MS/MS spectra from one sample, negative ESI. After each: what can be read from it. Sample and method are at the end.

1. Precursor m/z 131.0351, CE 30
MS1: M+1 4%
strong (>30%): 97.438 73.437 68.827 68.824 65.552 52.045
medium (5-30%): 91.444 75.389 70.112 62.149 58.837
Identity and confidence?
Composition C5H7O4-; not identified further. This scan alone may not settle the call. Much of the strong signal is not assigned to this ion. Elutes at 2.9 min.

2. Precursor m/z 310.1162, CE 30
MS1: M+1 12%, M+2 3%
strong (>30%): 310.116 [C12H16N5O5- (precursor)] 178.073 [C7H8N5O-]
medium (5-30%): 133.016
weak (<5%): 229.271 192.089 179.078 178.096 94.996 65.911
Which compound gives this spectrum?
[M-H]- of C12H17N5O5; a weak lead is N2,N2-Dimethylguanosine, CN(C)c1nc2c(ncn2C2OC(CO)C(O)C2O)c(=O)[nH]1 or something close to it. Class: Purine nucleosides. (p = 0.60). Elutes at 3.8 min.
Structure candidates for C12H17N5O5 [M-H]-, most likely first: 29% N2,N2-Dimethylguanosine, CN(C)c1nc2c(ncn2C2OC(CO)C(O)C2O)c(=O)[nH]1; 71% other

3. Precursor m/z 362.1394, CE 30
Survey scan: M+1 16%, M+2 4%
strong (>30%): 344.129 [C14H22N3O5S- (H2O lost)] 228.034 [C9H10NO4S-] 115.088 [C5H11N2O-] 110.025 [C5H4NO2-]
medium (5-30%): 362.139 [C14H24N3O6S- (precursor)] 345.134 344.087 228.054 [C6H14NO6S-] 212.104 [C9H14N3O3-] 184.043 [C8H10NO2S-] 148.044 [C5H10NO2S-] 136.040 [C7H6NO2-] 109.017 [C5H3NO2-•] 61.988
weak (<5%): 300.139 299.860 179.083 [C9H11N2O2-] 65.015
Which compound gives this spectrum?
[M-H]- of C14H25N3O6S; a weak lead is Val-Asp-Met, CSCCC(NC(=O)C(CC(=O)O)NC(=O)C(N)C(C)C)C(=O)O or something close to it. Class: Polypeptides. (p = 0.61). Elutes at 3.9 min.
Structure candidates for C14H25N3O6S [M-H]-, most likely first: 61% Val-Asp-Met, CSCCC(NC(=O)C(CC(=O)O)NC(=O)C(N)C(C)C)C(=O)O; 39% other

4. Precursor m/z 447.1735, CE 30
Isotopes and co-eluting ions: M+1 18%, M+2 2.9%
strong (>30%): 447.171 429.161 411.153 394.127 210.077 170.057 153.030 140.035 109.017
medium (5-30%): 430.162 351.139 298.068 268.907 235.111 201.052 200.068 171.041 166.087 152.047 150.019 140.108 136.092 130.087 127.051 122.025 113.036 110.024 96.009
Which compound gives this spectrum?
Unassigned. Elutes at 4.1 min.

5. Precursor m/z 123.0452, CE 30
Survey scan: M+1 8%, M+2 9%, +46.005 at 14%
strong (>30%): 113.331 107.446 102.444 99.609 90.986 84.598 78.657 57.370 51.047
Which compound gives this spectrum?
Composition C7H7O2-; not identified further. This scan alone may not settle the call. Much of the strong signal is not assigned to this ion. Elutes at 4.2 min.

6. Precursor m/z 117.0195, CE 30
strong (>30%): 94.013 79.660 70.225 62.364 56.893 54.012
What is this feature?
Composition C4H5O4-; not identified further. Much of the strong signal is not assigned to this ion. The spectrum may be mixed. Elutes at 4.0 min.

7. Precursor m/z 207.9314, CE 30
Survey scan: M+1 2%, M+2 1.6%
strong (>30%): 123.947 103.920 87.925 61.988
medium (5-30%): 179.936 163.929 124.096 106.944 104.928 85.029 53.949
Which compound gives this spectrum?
Reads as inorganic or metal-containing ion. (p = 0.80). Elutes at 3.0 min.

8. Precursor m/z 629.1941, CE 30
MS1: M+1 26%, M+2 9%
strong (>30%): 161.046 [C6H9O5-] 101.024 [C4H5O3-] 71.014 [C3H3O2-]
medium (5-30%): 549.931 463.146 [C19H27O13-] 401.287 301.094 143.035 [C6H7O4-] 139.041 [C7H7O3-] 113.025 [C5H5O3-] 97.029 [C5H5O2-] 83.014 [C4H3O2-] 73.029 [C3H5O2-] 59.014 [C2H3O2-] 55.892
What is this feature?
Ion formula probably C24H37O19-. (p = 0.83). Elutes at 4.3 min.
Structure candidates for C24H38O19 [M-H]-, most likely first: 24% Agarose, OCC1OC(OC2C3COC2C(O)C(OC2C(O)C(CO)OC(OC4C5COC4C(O)C(O)O5)C2O)O3)C(O)C(O)C1O; 8% Neoagarotetraose, OCC1OC(O)C(O)C(OC2OC3COC(C2O)C3OC2OC(CO)C(O)C(OC3OC4COC(C4O)C3O)C2O)C1O; 68% other

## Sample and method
Mass spectrometer: Thermo Scientific Q Exactive Plus
